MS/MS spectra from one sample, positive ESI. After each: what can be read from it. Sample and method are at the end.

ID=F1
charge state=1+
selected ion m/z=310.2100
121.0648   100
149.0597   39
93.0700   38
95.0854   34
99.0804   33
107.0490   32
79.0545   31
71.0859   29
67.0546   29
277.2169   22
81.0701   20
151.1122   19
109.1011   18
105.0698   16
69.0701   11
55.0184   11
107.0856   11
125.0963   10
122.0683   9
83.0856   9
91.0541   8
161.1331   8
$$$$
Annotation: Fragments with one fitting formula: 125.0963 C8H13O+, 109.1011 C8H13+, 107.0856 C8H11+, 107.0490 C7H7O+, 105.0698 C8H9+, 99.0804 C6H11O+, 95.0854 C7H11+, 93.0700 C7H9+, 91.0541 C7H7+, 83.0856 C6H11+, 81.0701 C6H9+, 79.0545 C6H7+, 71.0859 C5H11+, 69.0701 C5H9+, 67.0546 C5H7+, 55.0184 C3H3O+. RT 6.3 min.

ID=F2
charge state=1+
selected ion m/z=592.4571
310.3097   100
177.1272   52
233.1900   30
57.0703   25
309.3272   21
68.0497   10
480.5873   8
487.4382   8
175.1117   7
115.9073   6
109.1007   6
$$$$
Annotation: Tentative formulas, best first: C35H62NO6+ (80% of fragment height). Assuming C35H62NO6+: assigned ions: 310.3097 C20H40NO+, 233.1900 C16H25O+, 177.1272 C12H17O+, 175.1117 C12H15O+, 109.1007 C8H13+, 57.0703 C4H9+. RT 9.5 min.

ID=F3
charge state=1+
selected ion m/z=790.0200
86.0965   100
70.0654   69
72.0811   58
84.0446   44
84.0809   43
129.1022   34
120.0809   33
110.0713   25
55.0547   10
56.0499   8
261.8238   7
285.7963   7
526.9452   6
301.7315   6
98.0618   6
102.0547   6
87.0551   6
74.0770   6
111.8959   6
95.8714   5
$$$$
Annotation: Fragments with one fitting formula: 129.1022 C6H13N2O+, 120.0809 C8H10N+, 110.0713 C5H8N3+, 102.0547 C4H8NO2+, 87.0551 C3H7N2O+, 86.0965 C5H12N+, 84.0809 C5H10N+, 84.0446 C4H6NO+, 72.0811 C4H10N+, 70.0654 C4H8N+, 56.0499 C3H6N+, 55.0547 C4H7+. RT 4.7 min.

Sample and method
Organism or sample type: Mus musculus
Instrument: Q Exactive
Preparation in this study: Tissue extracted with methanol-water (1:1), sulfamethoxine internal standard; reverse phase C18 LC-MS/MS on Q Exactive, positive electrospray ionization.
Material: uterus
Extract: methanol-water (1:1)
Method: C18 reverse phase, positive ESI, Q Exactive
Sex: female
Title: ABX 3D Mouse Plates 17-21
